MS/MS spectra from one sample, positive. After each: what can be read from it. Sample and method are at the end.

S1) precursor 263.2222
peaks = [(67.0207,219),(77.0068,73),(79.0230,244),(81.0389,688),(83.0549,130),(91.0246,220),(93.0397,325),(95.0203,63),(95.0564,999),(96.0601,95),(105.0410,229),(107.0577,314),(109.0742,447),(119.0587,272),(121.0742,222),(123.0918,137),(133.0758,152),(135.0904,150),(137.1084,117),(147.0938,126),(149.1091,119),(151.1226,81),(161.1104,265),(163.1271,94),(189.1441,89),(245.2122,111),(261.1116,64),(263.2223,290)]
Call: Ion formula probably C14H31O4+. May be an in-source fragment. Some main peaks are unassigned, so the spectrum may be mixed. Observed at 5.8 min.

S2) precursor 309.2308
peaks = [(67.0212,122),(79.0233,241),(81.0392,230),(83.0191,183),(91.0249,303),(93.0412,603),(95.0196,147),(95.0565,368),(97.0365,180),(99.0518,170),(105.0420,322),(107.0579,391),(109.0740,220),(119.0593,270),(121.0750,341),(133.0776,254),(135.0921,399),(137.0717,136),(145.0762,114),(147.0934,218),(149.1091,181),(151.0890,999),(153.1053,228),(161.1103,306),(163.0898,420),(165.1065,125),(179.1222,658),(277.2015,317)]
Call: Small ions: 145.0762 C9H9N2+, 135.0921 C8H11N2+. Observed at 5.8 min.

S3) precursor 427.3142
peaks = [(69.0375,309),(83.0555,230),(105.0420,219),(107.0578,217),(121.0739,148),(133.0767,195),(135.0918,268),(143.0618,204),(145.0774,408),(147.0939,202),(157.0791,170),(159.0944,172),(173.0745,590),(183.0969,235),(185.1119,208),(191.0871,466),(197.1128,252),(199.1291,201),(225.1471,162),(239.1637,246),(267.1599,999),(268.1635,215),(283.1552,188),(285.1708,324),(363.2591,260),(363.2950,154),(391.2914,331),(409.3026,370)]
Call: Mass differences fit H2O to 409.3026, 2 H2O to 391.2914. Small ions: 135.0918 C8H11N2+. Observed at 5.8 min.

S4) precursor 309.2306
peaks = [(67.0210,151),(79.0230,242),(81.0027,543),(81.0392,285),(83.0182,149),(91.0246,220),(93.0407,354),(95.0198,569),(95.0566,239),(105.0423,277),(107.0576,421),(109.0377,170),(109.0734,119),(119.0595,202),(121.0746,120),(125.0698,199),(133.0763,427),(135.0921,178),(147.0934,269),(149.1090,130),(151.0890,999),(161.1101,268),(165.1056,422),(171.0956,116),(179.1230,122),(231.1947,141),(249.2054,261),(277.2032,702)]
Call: Mass differences fit CH4O to 277.2032. Small ions: 135.0921 C8H11N2+, 133.0763 C8H9N2+, 119.0595 C7H7N2+. Observed at 5.8 min.

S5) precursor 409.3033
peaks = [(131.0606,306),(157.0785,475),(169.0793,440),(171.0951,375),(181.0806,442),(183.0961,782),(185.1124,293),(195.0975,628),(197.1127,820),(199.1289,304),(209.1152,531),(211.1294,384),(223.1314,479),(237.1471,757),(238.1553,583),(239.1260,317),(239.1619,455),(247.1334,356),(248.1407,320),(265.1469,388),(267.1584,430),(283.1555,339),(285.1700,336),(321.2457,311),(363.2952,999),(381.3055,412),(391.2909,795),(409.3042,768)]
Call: Mass differences fit H2O to 391.2909. Small ions: 131.0606 C8H7N2+. Observed at 5.9 min.

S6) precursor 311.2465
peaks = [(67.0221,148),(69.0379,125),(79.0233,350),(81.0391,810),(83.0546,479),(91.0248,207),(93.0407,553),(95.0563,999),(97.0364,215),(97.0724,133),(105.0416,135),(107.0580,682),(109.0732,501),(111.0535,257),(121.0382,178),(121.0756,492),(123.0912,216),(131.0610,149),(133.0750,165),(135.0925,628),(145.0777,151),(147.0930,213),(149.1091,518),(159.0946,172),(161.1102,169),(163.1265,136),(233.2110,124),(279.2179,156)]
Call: Small ions: 123.0912 C7H11N2+, 121.0756 C7H9N2+. Observed at 6.0 min.

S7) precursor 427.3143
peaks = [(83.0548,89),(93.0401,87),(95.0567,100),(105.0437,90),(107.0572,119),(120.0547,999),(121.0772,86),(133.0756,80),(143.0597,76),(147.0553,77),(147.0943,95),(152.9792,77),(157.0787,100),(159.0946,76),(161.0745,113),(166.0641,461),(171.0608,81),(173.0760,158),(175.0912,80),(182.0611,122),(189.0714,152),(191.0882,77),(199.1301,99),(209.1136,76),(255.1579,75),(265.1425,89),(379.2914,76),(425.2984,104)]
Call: Small ions: 143.0597 C9H7N2+, 133.0756 C8H9N2+. Observed at 6.0 min.

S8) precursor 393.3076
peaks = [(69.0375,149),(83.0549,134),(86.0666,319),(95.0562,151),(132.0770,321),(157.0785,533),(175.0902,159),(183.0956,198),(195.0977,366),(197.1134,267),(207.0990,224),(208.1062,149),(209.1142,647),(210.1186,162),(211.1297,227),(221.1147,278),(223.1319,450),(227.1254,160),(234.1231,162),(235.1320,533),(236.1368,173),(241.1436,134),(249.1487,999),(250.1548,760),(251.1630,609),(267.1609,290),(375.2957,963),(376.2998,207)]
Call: Mass differences fit H2O to 375.2957. Observed at 6.0 min.

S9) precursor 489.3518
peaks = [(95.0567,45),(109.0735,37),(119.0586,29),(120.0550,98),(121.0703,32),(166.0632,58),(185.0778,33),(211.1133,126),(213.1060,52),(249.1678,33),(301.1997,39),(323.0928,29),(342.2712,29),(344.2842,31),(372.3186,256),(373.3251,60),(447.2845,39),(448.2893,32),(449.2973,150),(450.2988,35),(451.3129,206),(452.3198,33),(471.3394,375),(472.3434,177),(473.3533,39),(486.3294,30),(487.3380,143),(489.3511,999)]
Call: Mass differences fit H2O to 471.3394. Small ions: 120.0550 C6H6N3+. Observed at 6.0 min.

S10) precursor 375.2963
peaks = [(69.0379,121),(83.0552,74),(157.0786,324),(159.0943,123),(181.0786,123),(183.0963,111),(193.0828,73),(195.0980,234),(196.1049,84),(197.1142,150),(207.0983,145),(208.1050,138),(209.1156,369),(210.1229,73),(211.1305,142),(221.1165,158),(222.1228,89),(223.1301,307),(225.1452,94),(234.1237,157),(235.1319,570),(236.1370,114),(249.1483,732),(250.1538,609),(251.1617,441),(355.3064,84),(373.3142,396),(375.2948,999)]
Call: Not annotated. Observed at 6.0 min.

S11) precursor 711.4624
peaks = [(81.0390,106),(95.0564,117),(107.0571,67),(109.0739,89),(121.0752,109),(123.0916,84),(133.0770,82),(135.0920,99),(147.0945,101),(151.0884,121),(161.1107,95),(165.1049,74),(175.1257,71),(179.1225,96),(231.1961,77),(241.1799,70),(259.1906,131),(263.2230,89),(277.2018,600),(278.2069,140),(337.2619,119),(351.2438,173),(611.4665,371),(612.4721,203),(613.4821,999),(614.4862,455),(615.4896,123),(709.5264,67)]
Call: Mass differences fit H3PO4 to 613.4821. Small ions: 135.0920 C8H11N2+, 123.0916 C7H11N2+, 121.0752 C7H9N2+. Observed at 6.2 min.

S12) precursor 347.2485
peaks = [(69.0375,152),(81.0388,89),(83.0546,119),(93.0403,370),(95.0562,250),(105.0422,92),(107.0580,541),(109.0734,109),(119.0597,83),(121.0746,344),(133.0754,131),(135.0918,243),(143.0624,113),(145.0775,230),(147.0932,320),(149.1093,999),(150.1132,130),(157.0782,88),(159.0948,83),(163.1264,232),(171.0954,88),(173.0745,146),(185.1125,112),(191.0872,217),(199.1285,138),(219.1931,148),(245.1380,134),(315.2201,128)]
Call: Small ions: 135.0918 C8H11N2+, 133.0754 C8H9N2+, 119.0597 C7H7N2+. Observed at 6.3 min.

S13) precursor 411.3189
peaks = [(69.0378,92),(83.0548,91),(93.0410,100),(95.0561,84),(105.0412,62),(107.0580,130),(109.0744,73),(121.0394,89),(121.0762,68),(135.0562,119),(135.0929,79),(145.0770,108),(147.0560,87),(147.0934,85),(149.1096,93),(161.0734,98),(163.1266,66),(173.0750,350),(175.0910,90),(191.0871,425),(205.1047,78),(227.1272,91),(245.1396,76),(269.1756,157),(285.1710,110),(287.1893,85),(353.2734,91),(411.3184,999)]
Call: Small ions: 121.0762 C7H9N2+. Observed at 6.5 min.

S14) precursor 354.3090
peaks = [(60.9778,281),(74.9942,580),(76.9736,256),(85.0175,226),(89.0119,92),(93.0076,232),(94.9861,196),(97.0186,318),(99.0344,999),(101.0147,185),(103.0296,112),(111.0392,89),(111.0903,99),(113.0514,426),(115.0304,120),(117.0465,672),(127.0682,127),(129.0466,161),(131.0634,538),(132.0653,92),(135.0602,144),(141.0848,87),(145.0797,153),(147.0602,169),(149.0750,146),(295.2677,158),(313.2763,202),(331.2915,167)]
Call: Unassigned. Observed at 6.5 min.

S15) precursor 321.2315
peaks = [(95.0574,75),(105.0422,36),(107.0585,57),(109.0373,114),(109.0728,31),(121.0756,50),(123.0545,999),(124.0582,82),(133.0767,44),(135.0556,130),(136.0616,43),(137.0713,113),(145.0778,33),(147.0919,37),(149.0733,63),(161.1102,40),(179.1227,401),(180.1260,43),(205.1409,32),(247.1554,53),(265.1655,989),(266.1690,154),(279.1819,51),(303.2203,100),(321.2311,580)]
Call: Mass differences fit H2O to 303.2203. Small ions: 121.0756 C7H9N2+. Observed at 6.5 min.

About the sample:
Source: Clitocybe fragrans
Mass spectrometer: impact HD
Study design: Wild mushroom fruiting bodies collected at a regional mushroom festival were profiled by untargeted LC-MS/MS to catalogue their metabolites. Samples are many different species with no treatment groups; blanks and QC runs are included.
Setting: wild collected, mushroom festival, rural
Extract: methanol
Material: mushroom fruiting body tissue
Dataset: Mount Pisgah Mushrooms 2019 Samples
